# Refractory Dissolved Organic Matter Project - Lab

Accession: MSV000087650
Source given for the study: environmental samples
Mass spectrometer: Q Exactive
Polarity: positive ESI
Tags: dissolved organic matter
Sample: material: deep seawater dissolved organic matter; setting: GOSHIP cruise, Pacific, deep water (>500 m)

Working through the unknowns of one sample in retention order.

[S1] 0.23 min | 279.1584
s (over 50%): m/z 149.0226 [C8H5O3+]
m (10 to 50%): m/z 72.0026 96.9371 107.9645 116.0840 130.0856 135.1036 167.0330 [C8H7O4+] 171.1147 175.0738 [C11H11O2+] 187.1120 205.0830 219.0652 219.1003 [C13H15O3+ loss of C3H8O] 233.1156 [C14H17O3+ loss of C2H6O] 279.1613
Best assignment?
Likely formula C16H22O4 ([M+H]+, ion C16H23O4+). Class: Benzene and substituted derivatives.
Ranked candidates for C16H22O4 [M+H]+: Dibutyl phthalate, CCCCOC(=O)c1ccccc1C(=O)OCCCC, p=0.17 | Diisobutyl phthalate, CC(C)COC(=O)c1ccccc1C(=O)OCC(C)C, p=0.05 | other, p=0.78

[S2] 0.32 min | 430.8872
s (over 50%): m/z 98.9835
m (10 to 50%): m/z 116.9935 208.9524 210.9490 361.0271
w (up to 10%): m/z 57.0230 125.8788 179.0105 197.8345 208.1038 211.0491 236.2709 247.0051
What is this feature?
Likely inorganic or metal-containing ion.

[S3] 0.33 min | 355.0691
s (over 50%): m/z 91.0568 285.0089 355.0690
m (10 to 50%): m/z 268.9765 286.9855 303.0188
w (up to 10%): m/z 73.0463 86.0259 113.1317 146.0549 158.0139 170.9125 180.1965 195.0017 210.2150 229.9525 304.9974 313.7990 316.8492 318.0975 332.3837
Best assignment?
Likely siloxane background ion. This scan alone may not settle the call.

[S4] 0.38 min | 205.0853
s (over 50%): m/z 205.0855 [C12H13O3+ (precursor)]
m (10 to 50%): m/z 145.1007 159.0803 [C11H11O+ loss of CH2O2] 159.1170 163.0749 [C10H11O2+ loss of C2H2O] 177.0548 [C10H9O3+ loss of C2H4] 177.0907 [C11H13O2+ loss of CO] 187.0751 [C12H11O2+ loss of H2O]
w (up to 10%): m/z 54.9008 58.9817 109.1309 121.0386 121.0646 [C8H9O+ loss of C4H4O2] 131.0854 [C10H11+ loss of C2H2O3] 136.1068 163.0391 [C9H7O3+ loss of C3H6] 163.1108 187.1103
What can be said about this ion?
Composition C12H13O3+; not identified further. This scan alone may not settle the call.

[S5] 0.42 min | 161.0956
s (over 50%): m/z 161.0954 [C11H13O+ (precursor)]
w (up to 10%): m/z 66.9270 70.0680 80.0224 88.9878 105.0696 [C8H9+ loss of C3H4O] 115.0539 [C9H7+ loss of C2H6O] 133.0640 [C9H9O+ loss of C2H4] 133.1005 [C10H13+ loss of CO] 151.1218
Annotation?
Likely formula C11H12O ([M+H]+, ion C11H13O+).

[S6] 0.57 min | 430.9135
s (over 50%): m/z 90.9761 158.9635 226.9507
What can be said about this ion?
Reads as salt cluster ion (C6H6O12Na7+).

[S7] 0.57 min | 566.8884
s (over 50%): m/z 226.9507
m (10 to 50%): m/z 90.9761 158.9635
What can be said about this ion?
Likely inorganic or metal-containing ion.

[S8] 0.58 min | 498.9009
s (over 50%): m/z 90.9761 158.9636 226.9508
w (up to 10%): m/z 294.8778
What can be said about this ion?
Reads as salt cluster ion (C7H3O10F6Na6+).

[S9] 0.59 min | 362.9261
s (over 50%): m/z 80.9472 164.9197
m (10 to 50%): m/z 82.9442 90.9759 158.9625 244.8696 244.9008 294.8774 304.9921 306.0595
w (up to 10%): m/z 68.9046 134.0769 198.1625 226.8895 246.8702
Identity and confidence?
Likely inorganic or metal-containing ion.

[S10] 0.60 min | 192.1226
s (over 50%): m/z 192.1230 [C8H18NO4+ (precursor)]
w (up to 10%): m/z 51.0751 75.1085 98.0596 [C5H8NO+ loss of C3H10O3] 99.9296 116.0706 [C5H10NO2+ loss of C3H8O2] 118.0854 [C5H12NO2+ loss of C3H6O2] 150.0556 164.0703 174.0541 174.0901 174.1124 [C8H16NO3+ loss of H2O]
What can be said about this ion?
Likely formula C8H17NO4 ([M+H]+, ion C8H18NO4+).

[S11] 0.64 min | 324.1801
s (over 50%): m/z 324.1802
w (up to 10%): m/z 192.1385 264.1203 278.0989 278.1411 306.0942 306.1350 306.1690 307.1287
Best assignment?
Tentative composition C17H26NO5+. This scan alone may not settle the call.

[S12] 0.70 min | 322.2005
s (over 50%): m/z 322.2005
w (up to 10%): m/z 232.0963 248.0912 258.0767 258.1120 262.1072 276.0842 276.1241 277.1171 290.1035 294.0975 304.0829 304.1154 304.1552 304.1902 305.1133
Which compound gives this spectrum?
Tentative composition C18H28NO4+. This scan alone may not settle the call.

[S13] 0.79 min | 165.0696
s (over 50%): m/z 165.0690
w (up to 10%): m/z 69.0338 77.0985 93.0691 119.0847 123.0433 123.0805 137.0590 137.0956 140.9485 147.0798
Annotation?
Not annotated.

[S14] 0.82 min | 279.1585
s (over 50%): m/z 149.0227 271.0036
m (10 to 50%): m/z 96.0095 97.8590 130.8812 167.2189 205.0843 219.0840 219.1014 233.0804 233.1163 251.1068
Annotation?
[M+H]+ of C16H22O4; a weak lead is Dibutyl phthalate, CCCCOC(=O)c1ccccc1C(=O)OCCCC or something close to it.

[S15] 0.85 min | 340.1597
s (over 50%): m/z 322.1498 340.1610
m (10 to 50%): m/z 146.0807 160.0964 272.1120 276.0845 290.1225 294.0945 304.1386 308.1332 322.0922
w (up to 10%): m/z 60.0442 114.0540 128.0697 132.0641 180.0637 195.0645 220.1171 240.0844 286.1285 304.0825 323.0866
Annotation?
Losses from the precursor: CH4O to 308.1332, 2 H2O to 304.1386, C6H12O6 to 160.0964. Low-mass fragments fit 160.0964 C7H14NO3+, 146.0807 C6H12NO3+, 128.0697 C6H10NO2+, 114.0540 C5H8NO2+, 60.0442 C2H6NO+.

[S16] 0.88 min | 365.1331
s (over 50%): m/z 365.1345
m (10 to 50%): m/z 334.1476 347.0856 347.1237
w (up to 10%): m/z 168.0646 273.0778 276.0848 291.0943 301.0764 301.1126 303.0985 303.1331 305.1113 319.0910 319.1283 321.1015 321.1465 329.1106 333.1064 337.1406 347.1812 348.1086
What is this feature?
Tentative composition C17H21N2O7+.

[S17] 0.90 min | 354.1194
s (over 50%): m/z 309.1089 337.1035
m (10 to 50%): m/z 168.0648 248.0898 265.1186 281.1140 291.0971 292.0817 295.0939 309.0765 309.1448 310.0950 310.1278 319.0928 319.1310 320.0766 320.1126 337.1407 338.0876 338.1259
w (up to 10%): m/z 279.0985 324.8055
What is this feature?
Low-mass fragments fit 168.0648 C8H10NO3+.

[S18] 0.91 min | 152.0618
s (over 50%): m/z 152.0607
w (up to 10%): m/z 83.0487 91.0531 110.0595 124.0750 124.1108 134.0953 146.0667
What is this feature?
Unassigned.

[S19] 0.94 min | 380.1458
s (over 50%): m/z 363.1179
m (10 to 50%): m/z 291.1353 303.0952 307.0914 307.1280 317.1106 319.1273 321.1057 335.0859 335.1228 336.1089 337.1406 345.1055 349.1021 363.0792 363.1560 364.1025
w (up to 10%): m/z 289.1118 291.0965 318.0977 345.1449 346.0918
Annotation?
Losses from the precursor: NH3 to 363.1179, CH5N to 349.1021, HNCO to 337.1406, CH3NO to 335.1228. Formula candidates: C18H26N3O2S2+ (45% of fragment height).

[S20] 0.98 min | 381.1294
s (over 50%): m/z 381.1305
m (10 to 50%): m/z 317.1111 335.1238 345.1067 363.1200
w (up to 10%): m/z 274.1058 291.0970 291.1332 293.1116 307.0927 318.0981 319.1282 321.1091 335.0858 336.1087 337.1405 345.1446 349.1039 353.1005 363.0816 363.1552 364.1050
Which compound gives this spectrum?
Likely metal adduct ion.

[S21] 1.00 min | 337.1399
s (over 50%): m/z 337.1396 [C16H21N2O6+ (precursor)]
m (10 to 50%): m/z 319.0903 319.1274 [C16H19N2O5+ loss of H2O]
w (up to 10%): m/z 247.1070 [C13H15N2O3+ loss of C3H6O3] 247.1444 248.0893 263.1010 [C13H15N2O4+ loss of C3H6O2] 274.1059 [C15H16NO4+ loss of CH5NO2] 275.1020 [C14H15N2O4+ loss of C2H6O2] 275.1386 [C15H19N2O3+ loss of CH2O3] 277.0811 [C13H13N2O5+ loss of C3H8O] 277.1153 291.0975 291.1352 292.1171 [C15H18NO5+ loss of CH3NO] 293.1118 [C14H17N2O5+ loss of C2H4O] 293.1473 301.1154 305.1121 [C15H17N2O5+ loss of CH4O] 309.1078 [C14H17N2O6+ loss of C2H4] 319.1629 320.1120 [C16H18NO6+ loss of NH3]
Annotation?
Tentative composition C16H21N2O6+.

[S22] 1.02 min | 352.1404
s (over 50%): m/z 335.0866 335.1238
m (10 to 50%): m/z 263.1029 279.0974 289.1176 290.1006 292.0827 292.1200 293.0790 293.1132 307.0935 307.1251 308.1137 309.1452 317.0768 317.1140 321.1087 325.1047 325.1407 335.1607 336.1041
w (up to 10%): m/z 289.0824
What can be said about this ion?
Likely metal adduct ion.
